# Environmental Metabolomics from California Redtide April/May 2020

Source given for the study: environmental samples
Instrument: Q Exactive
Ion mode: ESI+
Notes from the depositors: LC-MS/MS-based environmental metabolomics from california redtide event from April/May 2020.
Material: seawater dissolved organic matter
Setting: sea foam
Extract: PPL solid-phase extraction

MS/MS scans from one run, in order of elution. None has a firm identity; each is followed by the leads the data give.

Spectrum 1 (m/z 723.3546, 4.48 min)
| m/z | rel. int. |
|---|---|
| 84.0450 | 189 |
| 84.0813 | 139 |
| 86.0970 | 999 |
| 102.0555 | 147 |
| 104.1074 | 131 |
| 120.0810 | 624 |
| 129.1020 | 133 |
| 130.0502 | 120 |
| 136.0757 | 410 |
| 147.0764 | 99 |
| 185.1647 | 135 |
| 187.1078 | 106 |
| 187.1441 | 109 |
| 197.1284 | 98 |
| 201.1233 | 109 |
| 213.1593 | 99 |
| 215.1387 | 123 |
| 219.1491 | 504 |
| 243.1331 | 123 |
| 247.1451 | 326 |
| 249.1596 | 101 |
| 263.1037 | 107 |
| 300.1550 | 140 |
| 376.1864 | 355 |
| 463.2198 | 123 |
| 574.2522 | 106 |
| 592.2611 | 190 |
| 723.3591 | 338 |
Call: Low-mass fragments fit 147.0764 C5H11N2O3+, 136.0757 C8H10NO+, 130.0502 C5H8NO3+, 129.1020 C6H13N2O+, 120.0810 C8H10N+, 104.1074 C5H14NO+, 102.0555 C4H8NO2+, 86.0970 C5H12N+, 84.0813 C5H10N+, 84.0450 C4H6NO+. Commonly read as 136.0757 (tyrosine immonium), 120.0810 (phenylalanine immonium), 86.0970 (leucine or isoleucine immonium), though other structures fit. Formula: undetermined. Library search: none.

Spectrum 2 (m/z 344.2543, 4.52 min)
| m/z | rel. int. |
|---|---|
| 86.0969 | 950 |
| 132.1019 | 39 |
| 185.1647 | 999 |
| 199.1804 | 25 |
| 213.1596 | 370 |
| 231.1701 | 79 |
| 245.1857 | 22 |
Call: Tentatively Val-Leu-Ile, CCC(C)C(NC(=O)C(CC(C)C)NC(=O)C(N)C(C)C)C(=O)O or a related isomer (C17H33N3O4, [M+H]+). (p = 0.51).
Annotated peaks: m/z 231.1701 C11H23N2O3+ | m/z 213.1596 C11H21N2O2+ | m/z 185.1647 C10H21N2O+ | m/z 86.0969 C5H12N+

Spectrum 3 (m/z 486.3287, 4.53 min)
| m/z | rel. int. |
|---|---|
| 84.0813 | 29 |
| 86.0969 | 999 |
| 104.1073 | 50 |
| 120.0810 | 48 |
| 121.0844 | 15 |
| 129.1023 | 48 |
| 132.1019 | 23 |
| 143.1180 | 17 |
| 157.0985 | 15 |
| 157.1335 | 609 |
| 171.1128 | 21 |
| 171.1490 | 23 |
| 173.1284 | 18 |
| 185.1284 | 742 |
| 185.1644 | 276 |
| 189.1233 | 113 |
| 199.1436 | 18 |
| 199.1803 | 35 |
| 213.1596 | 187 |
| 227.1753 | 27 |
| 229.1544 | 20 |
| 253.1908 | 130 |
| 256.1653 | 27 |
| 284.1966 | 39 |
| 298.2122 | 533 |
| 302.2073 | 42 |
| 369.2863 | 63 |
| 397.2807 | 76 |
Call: Tentatively CCC(C)C(N)C(=O)NC(C)C(=O)NC(C)C(=O)NC(CC(C)C)C(=O)NC(C(=O)O)C(C)C or a related isomer (C23H43N5O6, [M+H]+). (p = 0.51).
Annotated peaks: m/z 397.2807 C20H37N4O4+ | m/z 369.2863 C19H37N4O3+ | m/z 302.2073 C14H28N3O4+ | m/z 298.2122 C15H28N3O3+ | m/z 253.1908 C14H25N2O2+ | m/z 213.1596 C11H21N2O2+ | m/z 189.1233 C8H17N2O3+ | m/z 185.1644 C10H21N2O+ | m/z 185.1284 C9H17N2O2+ | m/z 157.1335 C8H17N2O+ | m/z 129.1023 C6H13N2O+ | m/z 120.0810 C8H10N+ | m/z 104.1073 C5H14NO+ | m/z 86.0969 C5H12N+

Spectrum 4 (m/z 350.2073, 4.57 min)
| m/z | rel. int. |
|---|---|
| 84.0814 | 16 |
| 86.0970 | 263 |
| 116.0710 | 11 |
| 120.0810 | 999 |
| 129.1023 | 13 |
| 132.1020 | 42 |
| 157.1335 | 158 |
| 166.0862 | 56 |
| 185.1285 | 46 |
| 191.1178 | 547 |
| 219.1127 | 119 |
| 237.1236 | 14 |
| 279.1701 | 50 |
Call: Tentatively Ala-Phe-Ile, CCC(C)C(NC(=O)C(Cc1ccccc1)NC(=O)C(C)N)C(=O)O or a related isomer (C18H27N3O4, [M+H]+). (p = 0.52).
Annotated peaks: m/z 279.1701 C15H23N2O3+ | m/z 219.1127 C12H15N2O2+ | m/z 191.1178 C11H15N2O+ | m/z 185.1285 C9H17N2O2+ | m/z 166.0862 C9H12NO2+ | m/z 157.1335 C8H17N2O+ | m/z 132.1020 C6H14NO2+ | m/z 120.0810 C8H10N+ | m/z 86.0970 C5H12N+
Candidates for C18H27N3O4 [M+H]+, with the chance of each: 0.16 Ala-Phe-Leu, CC(C)CC(NC(=O)C(Cc1ccccc1)NC(=O)C(C)N)C(=O)O | 0.12 Ala-Phe-Ile, CCC(C)C(NC(=O)C(Cc1ccccc1)NC(=O)C(C)N)C(=O)O | 0.72 none of these

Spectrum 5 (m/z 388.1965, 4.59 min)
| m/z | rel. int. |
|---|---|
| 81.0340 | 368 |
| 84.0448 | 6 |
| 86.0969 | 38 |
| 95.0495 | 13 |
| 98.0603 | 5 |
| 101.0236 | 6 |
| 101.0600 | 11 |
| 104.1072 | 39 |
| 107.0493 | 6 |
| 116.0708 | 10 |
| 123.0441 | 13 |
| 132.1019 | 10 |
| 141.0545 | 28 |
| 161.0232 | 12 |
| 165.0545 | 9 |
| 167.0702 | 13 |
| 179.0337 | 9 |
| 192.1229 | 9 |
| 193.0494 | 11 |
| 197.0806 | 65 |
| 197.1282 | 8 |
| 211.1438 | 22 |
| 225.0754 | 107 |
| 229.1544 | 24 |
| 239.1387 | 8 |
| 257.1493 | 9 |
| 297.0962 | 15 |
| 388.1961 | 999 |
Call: Candidate ion formulas, none certain: C18H30NO8+ (84% of fragment height). Assuming C18H30NO8+: fragments: 225.0754 C11H13O5+, 197.0806 C10H13O4+, 141.0545 C7H9O3+, 81.0340 C5H5O+. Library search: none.

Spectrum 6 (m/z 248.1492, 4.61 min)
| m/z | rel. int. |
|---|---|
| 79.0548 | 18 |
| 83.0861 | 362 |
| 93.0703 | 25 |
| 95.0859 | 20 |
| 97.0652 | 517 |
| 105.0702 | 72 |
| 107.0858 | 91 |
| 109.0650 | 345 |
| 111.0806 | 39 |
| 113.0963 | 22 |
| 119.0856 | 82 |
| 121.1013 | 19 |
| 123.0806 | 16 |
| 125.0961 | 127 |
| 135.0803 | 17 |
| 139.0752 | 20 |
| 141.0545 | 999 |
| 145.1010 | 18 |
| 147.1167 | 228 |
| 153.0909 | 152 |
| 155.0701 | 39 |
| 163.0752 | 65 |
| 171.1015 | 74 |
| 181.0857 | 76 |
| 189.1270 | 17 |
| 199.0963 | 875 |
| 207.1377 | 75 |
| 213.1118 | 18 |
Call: Ion C11H22NO5+, likely [M+NH4]+ of C11H18O5; structure open. (p = 0.98).
Annotated peaks: m/z 199.0963 C10H15O4+ | m/z 181.0857 C10H13O3+ | m/z 171.1015 C9H15O3+ | m/z 163.0752 C10H11O2+ | m/z 153.0909 C9H13O2+ | m/z 125.0961 C8H13O+ | m/z 119.0856 C9H11+ | m/z 109.0650 C7H9O+ | m/z 107.0858 C8H11+ | m/z 105.0702 C8H9+ | m/z 97.0652 C6H9O+ | m/z 83.0861 C6H11+

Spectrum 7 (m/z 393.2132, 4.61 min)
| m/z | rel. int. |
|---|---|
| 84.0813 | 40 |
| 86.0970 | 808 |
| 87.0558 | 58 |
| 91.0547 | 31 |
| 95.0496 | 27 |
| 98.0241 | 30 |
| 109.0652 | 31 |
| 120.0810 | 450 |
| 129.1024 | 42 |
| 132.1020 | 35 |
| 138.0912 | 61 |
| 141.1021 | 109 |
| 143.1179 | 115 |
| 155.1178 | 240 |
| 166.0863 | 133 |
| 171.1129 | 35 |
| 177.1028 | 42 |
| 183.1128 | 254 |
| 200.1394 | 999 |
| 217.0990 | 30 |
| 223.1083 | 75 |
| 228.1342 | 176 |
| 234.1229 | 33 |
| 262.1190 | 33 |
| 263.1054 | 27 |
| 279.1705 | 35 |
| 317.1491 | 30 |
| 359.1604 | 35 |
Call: Tentatively Asn-Ile-Phe, CCC(C)C(NC(=O)C(N)CC(N)=O)C(=O)NC(Cc1ccccc1)C(=O)O or a related isomer (C19H28N4O5, [M+H]+). (p = 0.52).
Annotated peaks: m/z 228.1342 C10H18N3O3+ | m/z 223.1083 C11H15N2O3+ | m/z 200.1394 C9H18N3O2+ | m/z 183.1128 C9H15N2O2+ | m/z 177.1028 C10H13N2O+ | m/z 166.0863 C9H12NO2+ | m/z 155.1178 C8H15N2O+ | m/z 143.1179 C7H15N2O+ | m/z 141.1021 C7H13N2O+ | m/z 138.0912 C8H12NO+ | m/z 129.1024 C6H13N2O+ | m/z 120.0810 C8H10N+ | m/z 87.0558 C3H7N2O+ | m/z 86.0970 C5H12N+ | m/z 84.0813 C5H10N+
Candidates for C19H28N4O5 [M+H]+, with the chance of each: 0.10 Asn-Ile-Phe, CCC(C)C(NC(=O)C(N)CC(N)=O)C(=O)NC(Cc1ccccc1)C(=O)O | 0.08 Asn-Leu-Phe, CC(C)CC(NC(=O)C(N)CC(N)=O)C(=O)NC(Cc1ccccc1)C(=O)O | 0.82 none of these

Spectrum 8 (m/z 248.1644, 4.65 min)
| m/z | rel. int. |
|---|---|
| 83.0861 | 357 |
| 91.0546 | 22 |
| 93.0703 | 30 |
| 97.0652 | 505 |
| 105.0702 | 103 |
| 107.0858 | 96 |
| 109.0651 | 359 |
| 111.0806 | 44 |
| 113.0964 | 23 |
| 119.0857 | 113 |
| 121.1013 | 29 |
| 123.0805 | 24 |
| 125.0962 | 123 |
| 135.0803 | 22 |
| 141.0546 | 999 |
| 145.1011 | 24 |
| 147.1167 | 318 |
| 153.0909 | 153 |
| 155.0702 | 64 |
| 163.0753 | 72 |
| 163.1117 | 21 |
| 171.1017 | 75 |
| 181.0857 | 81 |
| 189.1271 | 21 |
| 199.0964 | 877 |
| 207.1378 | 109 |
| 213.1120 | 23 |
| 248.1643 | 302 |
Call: Ion formula C15H22NO2+; adduct and structure open. Another ion of the same compound would help confirm this. (p = 0.96).
Annotated peaks: m/z 248.1643 C15H22NO2+ (precursor) | m/z 207.1378 C13H19O2+ | m/z 163.0753 C10H11O2+ | m/z 153.0909 C9H13O2+ | m/z 125.0962 C8H13O+ | m/z 119.0857 C9H11+ | m/z 111.0806 C7H11O+ | m/z 109.0651 C7H9O+ | m/z 107.0858 C8H11+ | m/z 105.0702 C8H9+ | m/z 97.0652 C6H9O+ | m/z 83.0861 C6H11+

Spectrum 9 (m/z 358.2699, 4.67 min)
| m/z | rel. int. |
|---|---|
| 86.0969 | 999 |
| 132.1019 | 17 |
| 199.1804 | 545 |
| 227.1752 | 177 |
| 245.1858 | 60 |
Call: Ion C18H36N3O4+, likely [M+H]+ of C18H35N3O4; structure open. (p = 0.99).
Annotated peaks: m/z 245.1858 C12H25N2O3+ | m/z 227.1752 C12H23N2O2+ | m/z 199.1804 C11H23N2O+ | m/z 86.0969 C5H12N+
Candidates for C18H35N3O4 [M+H]+, with the chance of each: 0.15 Leu-leu-leu, CC(C)CC(N)C(=O)NC(CC(C)C)C(=O)NC(CC(C)C)C(=O)O | 0.04 Ile-Ile-Ile, CCC(C)C(N)C(=O)NC(C(=O)NC(C(=O)O)C(C)CC)C(C)CC | 0.81 none of these

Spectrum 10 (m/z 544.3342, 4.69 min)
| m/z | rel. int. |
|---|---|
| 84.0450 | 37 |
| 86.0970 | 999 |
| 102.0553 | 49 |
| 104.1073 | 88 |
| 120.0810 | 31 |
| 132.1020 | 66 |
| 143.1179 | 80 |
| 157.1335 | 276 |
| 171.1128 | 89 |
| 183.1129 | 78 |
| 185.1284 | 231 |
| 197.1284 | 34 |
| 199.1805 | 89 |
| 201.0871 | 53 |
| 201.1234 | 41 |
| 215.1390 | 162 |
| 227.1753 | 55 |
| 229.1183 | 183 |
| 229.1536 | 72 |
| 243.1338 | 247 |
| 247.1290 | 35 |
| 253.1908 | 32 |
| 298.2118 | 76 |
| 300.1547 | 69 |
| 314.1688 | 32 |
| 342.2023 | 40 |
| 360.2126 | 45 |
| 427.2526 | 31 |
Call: Ion C25H46N5O8+, likely [M+H]+ of C25H45N5O8; structure open. (p = 0.81).
Annotated peaks: m/z 360.2126 C16H30N3O6+ | m/z 300.1547 C13H22N3O5+ | m/z 298.2118 C15H28N3O3+ | m/z 243.1338 C11H19N2O4+ | m/z 229.1183 C10H17N2O4+ | m/z 227.1753 C12H23N2O2+ | m/z 215.1390 C10H19N2O3+ | m/z 201.1234 C9H17N2O3+ | m/z 201.0871 C8H13N2O4+ | m/z 199.1805 C11H23N2O+ | m/z 185.1284 C9H17N2O2+ | m/z 183.1129 C9H15N2O2+ | m/z 171.1128 C8H15N2O2+ | m/z 157.1335 C8H17N2O+ | m/z 143.1179 C7H15N2O+ | m/z 132.1020 C6H14NO2+ | m/z 104.1073 C5H14NO+ | m/z 102.0553 C4H8NO2+ | m/z 86.0970 C5H12N+

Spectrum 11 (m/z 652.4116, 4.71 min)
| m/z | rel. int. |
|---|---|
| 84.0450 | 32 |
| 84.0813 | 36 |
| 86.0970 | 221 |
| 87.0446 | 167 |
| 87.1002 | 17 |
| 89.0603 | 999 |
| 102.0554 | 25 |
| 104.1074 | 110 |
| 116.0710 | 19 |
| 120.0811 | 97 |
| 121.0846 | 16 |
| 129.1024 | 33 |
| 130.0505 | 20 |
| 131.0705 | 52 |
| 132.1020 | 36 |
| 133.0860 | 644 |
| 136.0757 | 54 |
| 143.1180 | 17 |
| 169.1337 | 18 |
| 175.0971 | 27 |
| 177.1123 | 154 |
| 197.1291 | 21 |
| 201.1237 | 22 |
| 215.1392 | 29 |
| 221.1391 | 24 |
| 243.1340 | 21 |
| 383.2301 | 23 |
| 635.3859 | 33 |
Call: Tentative composition C28H62NO15+. (p = 0.90).
Annotated peaks: m/z 177.1123 C8H17O4+ | m/z 131.0705 C6H11O3+ | m/z 89.0603 C4H9O2+ | m/z 87.0446 C4H7O2+

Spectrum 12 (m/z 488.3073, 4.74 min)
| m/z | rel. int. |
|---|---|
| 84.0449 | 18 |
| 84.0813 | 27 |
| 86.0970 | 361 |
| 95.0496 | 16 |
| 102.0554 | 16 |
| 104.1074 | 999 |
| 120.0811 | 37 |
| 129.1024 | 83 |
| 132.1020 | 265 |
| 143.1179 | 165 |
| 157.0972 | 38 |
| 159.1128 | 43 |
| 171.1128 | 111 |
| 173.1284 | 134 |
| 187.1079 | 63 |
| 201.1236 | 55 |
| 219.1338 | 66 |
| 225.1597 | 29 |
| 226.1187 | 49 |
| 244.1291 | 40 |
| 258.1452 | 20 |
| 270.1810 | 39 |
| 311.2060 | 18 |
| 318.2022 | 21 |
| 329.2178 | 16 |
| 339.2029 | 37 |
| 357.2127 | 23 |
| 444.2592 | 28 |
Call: Ion C22H42N5O7+, likely [M+H]+ of C22H41N5O7; structure open. (p = 0.76).
Annotated peaks: m/z 226.1187 C10H16N3O3+ | m/z 219.1338 C9H19N2O4+ | m/z 201.1236 C9H17N2O3+ | m/z 187.1079 C8H15N2O3+ | m/z 173.1284 C8H17N2O2+ | m/z 171.1128 C8H15N2O2+ | m/z 159.1128 C7H15N2O2+ | m/z 143.1179 C7H15N2O+ | m/z 132.1020 C6H14NO2+ | m/z 129.1024 C6H13N2O+ | m/z 104.1074 C5H14NO+ | m/z 86.0970 C5H12N+

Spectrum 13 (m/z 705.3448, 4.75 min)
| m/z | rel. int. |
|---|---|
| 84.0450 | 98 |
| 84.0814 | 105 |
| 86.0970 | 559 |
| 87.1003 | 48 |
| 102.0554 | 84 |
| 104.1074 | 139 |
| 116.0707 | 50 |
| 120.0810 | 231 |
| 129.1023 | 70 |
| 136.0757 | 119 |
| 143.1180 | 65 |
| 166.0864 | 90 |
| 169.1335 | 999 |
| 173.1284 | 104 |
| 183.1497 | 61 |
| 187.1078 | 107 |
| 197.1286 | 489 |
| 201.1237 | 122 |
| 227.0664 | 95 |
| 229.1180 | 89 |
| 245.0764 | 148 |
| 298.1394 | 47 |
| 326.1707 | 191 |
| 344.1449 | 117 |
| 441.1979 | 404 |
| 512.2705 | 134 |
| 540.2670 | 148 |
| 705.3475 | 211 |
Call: Low-mass fragments fit 173.1284 C8H17N2O2+, 169.1335 C9H17N2O+, 143.1180 C7H15N2O+, 136.0757 C8H10NO+, 129.1023 C6H13N2O+, 120.0810 C8H10N+, 116.0707 C5H10NO2+, 104.1074 C5H14NO+, 102.0554 C4H8NO2+, 86.0970 C5H12N+, 84.0814 C5H10N+, 84.0450 C4H6NO+. Commonly read as 120.0810 (phenylalanine immonium), 86.0970 (leucine or isoleucine immonium), though other structures fit. Formula: undetermined. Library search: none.

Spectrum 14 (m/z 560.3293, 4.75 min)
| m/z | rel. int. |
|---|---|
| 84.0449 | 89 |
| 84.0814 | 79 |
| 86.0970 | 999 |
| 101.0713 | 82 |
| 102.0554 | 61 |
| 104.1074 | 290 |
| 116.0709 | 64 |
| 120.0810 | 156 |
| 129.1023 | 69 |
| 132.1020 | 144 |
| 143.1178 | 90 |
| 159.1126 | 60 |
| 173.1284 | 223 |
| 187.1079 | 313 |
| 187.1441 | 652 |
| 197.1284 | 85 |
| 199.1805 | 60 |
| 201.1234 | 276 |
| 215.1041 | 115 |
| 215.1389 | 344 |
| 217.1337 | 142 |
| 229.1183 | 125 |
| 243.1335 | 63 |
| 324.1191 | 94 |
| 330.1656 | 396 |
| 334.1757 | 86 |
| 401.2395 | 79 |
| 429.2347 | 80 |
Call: Low-mass fragments fit 173.1284 C8H17N2O2+, 159.1126 C7H15N2O2+, 143.1178 C7H15N2O+, 132.1020 C6H14NO2+, 129.1023 C6H13N2O+, 120.0810 C8H10N+, 116.0709 C5H10NO2+, 104.1074 C5H14NO+, 102.0554 C4H8NO2+, 101.0713 C4H9N2O+, 86.0970 C5H12N+, 84.0814 C5H10N+, 84.0449 C4H6NO+. Commonly read as 120.0810 (phenylalanine immonium), 104.1074 (choline), 86.0970 (leucine or isoleucine immonium), though other structures fit. Candidate ion formulas, none certain: C28H47N3NaO7+ (97% of fragment height). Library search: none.

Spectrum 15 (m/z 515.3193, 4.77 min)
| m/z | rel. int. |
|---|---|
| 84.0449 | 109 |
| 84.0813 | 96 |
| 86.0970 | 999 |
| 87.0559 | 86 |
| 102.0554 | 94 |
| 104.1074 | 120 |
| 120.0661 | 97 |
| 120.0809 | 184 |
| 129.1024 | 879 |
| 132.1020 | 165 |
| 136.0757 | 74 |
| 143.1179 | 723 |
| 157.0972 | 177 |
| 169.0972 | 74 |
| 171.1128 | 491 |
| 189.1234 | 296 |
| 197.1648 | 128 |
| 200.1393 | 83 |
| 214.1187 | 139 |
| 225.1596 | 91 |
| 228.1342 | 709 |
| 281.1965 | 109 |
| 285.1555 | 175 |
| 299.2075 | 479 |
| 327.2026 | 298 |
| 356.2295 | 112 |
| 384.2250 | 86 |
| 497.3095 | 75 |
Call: Low-mass fragments fit 171.1128 C8H15N2O2+, 169.0972 C8H13N2O2+, 157.0972 C7H13N2O2+, 143.1179 C7H15N2O+, 136.0757 C8H10NO+, 132.1020 C6H14NO2+, 129.1024 C6H13N2O+, 120.0809 C8H10N+, 120.0661 C4H10NO3+, 104.1074 C5H14NO+, 102.0554 C4H8NO2+, 87.0559 C3H7N2O+, 86.0970 C5H12N+, 84.0813 C5H10N+, 84.0449 C4H6NO+. Commonly read as 120.0809 (phenylalanine immonium), 86.0970 (leucine or isoleucine immonium), though other structures fit. Candidate ion formulas, none certain: C23H43N6O7+ (100% of fragment height). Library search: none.

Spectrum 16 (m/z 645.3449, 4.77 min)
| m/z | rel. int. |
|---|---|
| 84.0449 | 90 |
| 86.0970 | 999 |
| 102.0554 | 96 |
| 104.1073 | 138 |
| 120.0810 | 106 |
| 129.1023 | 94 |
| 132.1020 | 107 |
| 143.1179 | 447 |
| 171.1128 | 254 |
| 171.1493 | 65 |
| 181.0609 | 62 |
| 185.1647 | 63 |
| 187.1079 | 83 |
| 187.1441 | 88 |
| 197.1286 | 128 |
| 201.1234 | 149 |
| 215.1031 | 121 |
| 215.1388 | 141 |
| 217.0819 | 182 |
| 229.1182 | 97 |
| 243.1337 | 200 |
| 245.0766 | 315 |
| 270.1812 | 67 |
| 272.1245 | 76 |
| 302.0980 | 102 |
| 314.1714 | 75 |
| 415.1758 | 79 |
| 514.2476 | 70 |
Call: Low-mass fragments fit 171.1493 C9H19N2O+, 171.1128 C8H15N2O2+, 143.1179 C7H15N2O+, 132.1020 C6H14NO2+, 129.1023 C6H13N2O+, 120.0810 C8H10N+, 104.1073 C5H14NO+, 102.0554 C4H8NO2+, 86.0970 C5H12N+, 84.0449 C4H6NO+. Commonly read as 86.0970 (leucine or isoleucine immonium), though other structures fit. Formula: undetermined. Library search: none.

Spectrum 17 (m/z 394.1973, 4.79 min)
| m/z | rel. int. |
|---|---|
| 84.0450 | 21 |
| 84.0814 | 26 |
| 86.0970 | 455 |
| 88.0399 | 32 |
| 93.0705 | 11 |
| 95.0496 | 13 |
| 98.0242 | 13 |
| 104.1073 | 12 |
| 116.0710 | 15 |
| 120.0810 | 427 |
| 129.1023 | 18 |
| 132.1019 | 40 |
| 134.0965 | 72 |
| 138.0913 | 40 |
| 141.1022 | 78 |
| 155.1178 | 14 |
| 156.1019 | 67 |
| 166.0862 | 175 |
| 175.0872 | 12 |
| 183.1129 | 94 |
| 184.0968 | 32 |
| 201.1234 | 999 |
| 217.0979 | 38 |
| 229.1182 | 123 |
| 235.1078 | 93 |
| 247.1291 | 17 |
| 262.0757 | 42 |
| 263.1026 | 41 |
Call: Tentatively Asp-Ile-Phe, CCC(C)C(NC(=O)C(N)CC(=O)O)C(=O)NC(Cc1ccccc1)C(=O)O or a related isomer (C19H27N3O6, [M+H]+). (p = 0.51).
Annotated peaks: m/z 263.1026 C13H15N2O4+ | m/z 235.1078 C12H15N2O3+ | m/z 229.1182 C10H17N2O4+ | m/z 201.1234 C9H17N2O3+ | m/z 183.1129 C9H15N2O2+ | m/z 166.0862 C9H12NO2+ | m/z 156.1019 C8H14NO2+ | m/z 141.1022 C7H13N2O+ | m/z 138.0913 C8H12NO+ | m/z 134.0965 C9H12N+ | m/z 132.1019 C6H14NO2+ | m/z 120.0810 C8H10N+ | m/z 86.0970 C5H12N+
Candidates for C19H27N3O6 [M+H]+, with the chance of each: 0.51 Asp-Ile-Phe, CCC(C)C(NC(=O)C(N)CC(=O)O)C(=O)NC(Cc1ccccc1)C(=O)O | 0.07 Asp-Leu-Phe, CC(C)CC(NC(=O)C(N)CC(=O)O)C(=O)NC(Cc1ccccc1)C(=O)O | 0.42 none of these

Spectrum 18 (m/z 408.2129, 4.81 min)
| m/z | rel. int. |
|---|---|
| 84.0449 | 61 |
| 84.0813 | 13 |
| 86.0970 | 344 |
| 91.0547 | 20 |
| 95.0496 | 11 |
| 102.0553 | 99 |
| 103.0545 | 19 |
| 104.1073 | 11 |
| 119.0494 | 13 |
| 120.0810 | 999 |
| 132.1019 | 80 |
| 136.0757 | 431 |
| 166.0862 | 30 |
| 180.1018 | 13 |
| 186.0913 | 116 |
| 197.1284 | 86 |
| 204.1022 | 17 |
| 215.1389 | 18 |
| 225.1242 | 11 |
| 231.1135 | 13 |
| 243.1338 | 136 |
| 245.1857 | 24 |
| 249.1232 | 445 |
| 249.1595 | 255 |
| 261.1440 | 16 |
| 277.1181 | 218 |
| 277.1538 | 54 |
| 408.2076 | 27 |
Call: Ion C20H30N3O6+, likely [M+H]+ of C20H29N3O6; structure open. Class: Polypeptides. (p = 0.98).
Annotated peaks: m/z 277.1181 C14H17N2O4+ | m/z 249.1595 C14H21N2O2+ | m/z 249.1232 C13H17N2O3+ | m/z 243.1338 C11H19N2O4+ | m/z 197.1284 C10H17N2O2+ | m/z 186.0913 C12H12NO+ | m/z 136.0757 C8H10NO+ | m/z 132.1019 C6H14NO2+ | m/z 120.0810 C8H10N+ | m/z 102.0553 C4H8NO2+ | m/z 86.0970 C5H12N+ | m/z 84.0449 C4H6NO+
Candidates for C20H29N3O6 [M+H]+, with the chance of each: 0.08 Glu-Leu-Phe, CC(C)CC(NC(=O)C(N)CCC(=O)O)C(=O)NC(Cc1ccccc1)C(=O)O | 0.03 Glu-Ile-Phe, CCC(C)C(NC(=O)C(N)CCC(=O)O)C(=O)NC(Cc1ccccc1)C(=O)O | 0.89 none of these

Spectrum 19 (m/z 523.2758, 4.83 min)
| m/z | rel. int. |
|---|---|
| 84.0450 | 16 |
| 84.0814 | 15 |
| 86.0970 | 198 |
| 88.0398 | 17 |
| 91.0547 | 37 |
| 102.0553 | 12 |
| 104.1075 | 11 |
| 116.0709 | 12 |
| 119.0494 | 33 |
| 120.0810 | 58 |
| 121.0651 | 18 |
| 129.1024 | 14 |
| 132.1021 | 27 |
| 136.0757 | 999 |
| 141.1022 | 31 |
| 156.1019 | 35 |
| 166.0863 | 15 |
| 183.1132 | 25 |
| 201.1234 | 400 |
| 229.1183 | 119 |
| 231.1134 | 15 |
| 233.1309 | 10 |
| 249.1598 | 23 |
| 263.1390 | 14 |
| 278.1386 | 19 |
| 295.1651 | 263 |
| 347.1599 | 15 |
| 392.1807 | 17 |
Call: Ion C25H39N4O8+, likely [M+H]+ of C25H38N4O8; structure open. (p = 0.89).
Annotated peaks: m/z 295.1651 C15H23N2O4+ | m/z 229.1183 C10H17N2O4+ | m/z 201.1234 C9H17N2O3+ | m/z 136.0757 C8H10NO+ | m/z 120.0810 C8H10N+ | m/z 86.0970 C5H12N+
